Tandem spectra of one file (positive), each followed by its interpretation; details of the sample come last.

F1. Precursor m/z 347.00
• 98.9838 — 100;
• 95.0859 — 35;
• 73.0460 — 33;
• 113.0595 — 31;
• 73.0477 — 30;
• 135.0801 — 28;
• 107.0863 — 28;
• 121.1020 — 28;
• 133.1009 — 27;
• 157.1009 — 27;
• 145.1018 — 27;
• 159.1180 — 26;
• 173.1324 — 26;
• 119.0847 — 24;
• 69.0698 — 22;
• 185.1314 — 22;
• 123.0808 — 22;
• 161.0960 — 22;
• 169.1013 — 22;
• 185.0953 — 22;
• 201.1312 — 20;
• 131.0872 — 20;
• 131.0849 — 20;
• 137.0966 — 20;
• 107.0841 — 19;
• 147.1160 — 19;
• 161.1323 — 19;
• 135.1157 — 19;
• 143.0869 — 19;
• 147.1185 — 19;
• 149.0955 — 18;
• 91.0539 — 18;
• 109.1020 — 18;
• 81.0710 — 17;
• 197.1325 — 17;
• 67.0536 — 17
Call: Low-mass fragments fit 137.0966 C9H13O+, 123.0808 C8H11O+, 113.0595 C6H9O2+, 95.0859 C7H11+, 91.0539 C7H7+, 69.0698 C5H9+. Often a marker: 91.0539 (benzyl or tropylium); isomers are possible. Retention 13.3 min.

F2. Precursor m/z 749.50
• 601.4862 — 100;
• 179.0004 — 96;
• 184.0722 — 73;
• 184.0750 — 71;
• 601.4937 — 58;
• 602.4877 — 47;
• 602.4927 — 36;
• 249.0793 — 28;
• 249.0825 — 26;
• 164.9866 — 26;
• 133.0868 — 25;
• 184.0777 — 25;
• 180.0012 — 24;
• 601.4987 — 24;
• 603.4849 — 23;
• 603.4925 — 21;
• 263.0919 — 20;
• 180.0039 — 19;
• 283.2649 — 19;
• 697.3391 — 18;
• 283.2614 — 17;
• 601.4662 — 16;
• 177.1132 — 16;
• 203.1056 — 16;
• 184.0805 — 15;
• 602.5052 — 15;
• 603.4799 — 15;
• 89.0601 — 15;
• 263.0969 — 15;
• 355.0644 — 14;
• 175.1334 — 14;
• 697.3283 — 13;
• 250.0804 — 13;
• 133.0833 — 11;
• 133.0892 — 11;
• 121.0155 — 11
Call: Low-mass fragments fit 89.0601 C4H9O2+. Retention 13.3 min.

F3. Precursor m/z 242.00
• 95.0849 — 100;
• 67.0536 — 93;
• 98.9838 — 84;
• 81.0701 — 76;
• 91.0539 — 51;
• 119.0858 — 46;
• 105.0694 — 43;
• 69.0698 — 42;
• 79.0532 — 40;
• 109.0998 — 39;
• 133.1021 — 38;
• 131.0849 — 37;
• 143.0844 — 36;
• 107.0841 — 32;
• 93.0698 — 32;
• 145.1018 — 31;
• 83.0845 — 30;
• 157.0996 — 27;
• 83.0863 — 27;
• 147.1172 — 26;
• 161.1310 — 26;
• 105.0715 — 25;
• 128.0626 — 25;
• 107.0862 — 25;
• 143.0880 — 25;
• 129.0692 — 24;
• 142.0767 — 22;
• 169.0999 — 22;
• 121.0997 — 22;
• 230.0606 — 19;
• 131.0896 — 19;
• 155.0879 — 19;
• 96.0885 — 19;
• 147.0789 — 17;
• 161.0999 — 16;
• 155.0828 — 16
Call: No confident match or formula. Retention 13.3 min.

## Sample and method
Organism listed for the study: Water
Preparation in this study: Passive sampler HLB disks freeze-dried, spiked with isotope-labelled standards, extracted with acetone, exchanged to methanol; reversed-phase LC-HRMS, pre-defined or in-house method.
Material: drinking water passive sampler extract
Method: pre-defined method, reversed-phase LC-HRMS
Keywords: Network
